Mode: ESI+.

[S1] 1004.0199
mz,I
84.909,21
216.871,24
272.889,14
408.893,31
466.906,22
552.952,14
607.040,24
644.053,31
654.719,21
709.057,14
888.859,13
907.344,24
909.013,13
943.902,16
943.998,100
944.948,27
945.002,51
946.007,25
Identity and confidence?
Mass differences fit C3H9N to 944.948, C2H4O2 to 943.998. Formula: undetermined. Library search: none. tR 5.5 min.

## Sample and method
Organism: Staphylococcus aureus
Instrument: maXis
This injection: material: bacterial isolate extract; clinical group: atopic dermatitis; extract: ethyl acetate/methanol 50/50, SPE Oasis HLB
Study: Staphylococcus aureus with Solid Phase Extraction
